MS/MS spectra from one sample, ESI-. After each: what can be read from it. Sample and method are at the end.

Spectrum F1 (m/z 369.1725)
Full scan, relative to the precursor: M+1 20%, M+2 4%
**high (> 50 %)** 96.960 [HO4S-]
**mid (10–50 %)** 75.008 [C2H3O3-] / 85.029 [C4H5O2-] / 98.956 / 113.024 [C5H5O3-] / 185.118 [C10H17O3-] / 203.128 [C10H19O4-]
**low (≤ 10 %)** 59.014 [C2H3O2-] / 71.014 [C3H3O2-] / 97.959 / 123.118 [C9H15-] / 129.092 [C7H13O2-] / 233.114 / 313.110 [C15H21O5S-]
Annotation: [M-H]- of C19H30O5S; best candidate, uncertain: epiandrosterone sulfate, CC12CCC3C(CCC4CC(OS(=O)(=O)O)CCC43C)C1CCC2=O. Elutes at 8.2 min. Collision energy 35.
Structure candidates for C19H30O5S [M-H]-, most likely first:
- 0.58 epiandrosterone sulfate, CC12CCC3C(CCC4CC(OS(=O)(=O)O)CCC43C)C1CCC2=O
- 0.15 4-androsten-3beta,17beta-diol 17-sulfate, CC12CCC(O)C=C1CCC1C2CCC2(C)C(OS(=O)(=O)O)CCC12
- 0.27 not listed

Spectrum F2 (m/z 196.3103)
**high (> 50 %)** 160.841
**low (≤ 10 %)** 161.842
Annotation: Reads as inorganic or metal-containing ion. Elutes at 8.2 min. Collision energy 35.

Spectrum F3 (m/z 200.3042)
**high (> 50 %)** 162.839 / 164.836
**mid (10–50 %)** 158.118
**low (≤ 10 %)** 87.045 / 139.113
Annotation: Formula: undetermined. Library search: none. Elutes at 8.2 min. Collision energy 35.

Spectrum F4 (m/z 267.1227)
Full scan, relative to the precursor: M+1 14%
**high (> 50 %)** 179.143 [C12H19O-] / 223.133 [C13H19O3-]
**mid (10–50 %)** 79.957 / 223.169 / 224.137
**low (≤ 10 %)** 59.014 [C2H3O2-] / 145.061 / 180.147 / 205.123 / 205.159 / 267.123 [C14H19O5- precursor]
Annotation: Ion formula probably C14H19O5-. This spectrum alone may not be enough to confirm it. Elutes at 8.2 min. Collision energy 35.
Structure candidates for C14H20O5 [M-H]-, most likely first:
- 0.30 CCCCCc1oc(CCC(=O)O)c(C(=O)O)c1C
- 0.03 2-(2-carboxyethyl)-4,5-dipropylfuran-3-carboxylic acid, CCCc1oc(CCC(=O)O)c(C(=O)O)c1CCC
- 0.67 not listed

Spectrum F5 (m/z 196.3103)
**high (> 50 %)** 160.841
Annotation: Reads as inorganic or metal-containing ion. Elutes at 8.2 min. Collision energy 35.

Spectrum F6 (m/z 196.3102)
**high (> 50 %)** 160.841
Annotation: Reads as inorganic or metal-containing ion. Elutes at 8.2 min. Collision energy 35.

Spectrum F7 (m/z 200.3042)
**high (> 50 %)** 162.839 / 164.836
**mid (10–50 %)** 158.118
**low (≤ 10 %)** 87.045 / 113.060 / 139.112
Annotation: Formula: undetermined. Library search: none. Elutes at 8.2 min. Collision energy 35.

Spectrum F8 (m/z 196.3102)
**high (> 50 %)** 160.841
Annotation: Reads as inorganic or metal-containing ion. Elutes at 8.2 min. Collision energy 35.

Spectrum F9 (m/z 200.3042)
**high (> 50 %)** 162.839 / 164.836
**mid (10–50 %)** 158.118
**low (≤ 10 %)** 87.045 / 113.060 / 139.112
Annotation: Formula: undetermined. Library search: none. Elutes at 8.2 min. Collision energy 35.

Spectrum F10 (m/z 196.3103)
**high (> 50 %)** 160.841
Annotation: Reads as inorganic or metal-containing ion. Elutes at 8.3 min. Collision energy 35.

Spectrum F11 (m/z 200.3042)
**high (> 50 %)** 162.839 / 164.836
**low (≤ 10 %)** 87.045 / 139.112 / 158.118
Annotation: Formula: undetermined. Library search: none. Elutes at 8.3 min. Collision energy 35.

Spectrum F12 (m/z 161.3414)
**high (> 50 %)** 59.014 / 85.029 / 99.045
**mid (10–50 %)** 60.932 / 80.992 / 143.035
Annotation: Formula: undetermined. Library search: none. Elutes at 8.3 min. Collision energy 35.

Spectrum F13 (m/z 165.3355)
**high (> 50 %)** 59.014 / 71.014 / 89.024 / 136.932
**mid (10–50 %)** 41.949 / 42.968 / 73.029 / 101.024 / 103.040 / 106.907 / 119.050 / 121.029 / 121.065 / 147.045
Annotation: Formula: undetermined. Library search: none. Elutes at 8.3 min. Collision energy 35.

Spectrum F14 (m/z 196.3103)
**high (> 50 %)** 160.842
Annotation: Reads as inorganic or metal-containing ion. Elutes at 8.3 min. Collision energy 35.

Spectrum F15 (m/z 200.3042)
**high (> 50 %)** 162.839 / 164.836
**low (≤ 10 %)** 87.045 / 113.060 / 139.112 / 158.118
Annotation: Formula: undetermined. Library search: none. Elutes at 8.3 min. Collision energy 35.

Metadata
MS platform: Thermo Orbitrap Exploris 480
Study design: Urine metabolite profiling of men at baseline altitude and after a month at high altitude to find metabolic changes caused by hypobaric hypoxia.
Run type: pooled QC
Sample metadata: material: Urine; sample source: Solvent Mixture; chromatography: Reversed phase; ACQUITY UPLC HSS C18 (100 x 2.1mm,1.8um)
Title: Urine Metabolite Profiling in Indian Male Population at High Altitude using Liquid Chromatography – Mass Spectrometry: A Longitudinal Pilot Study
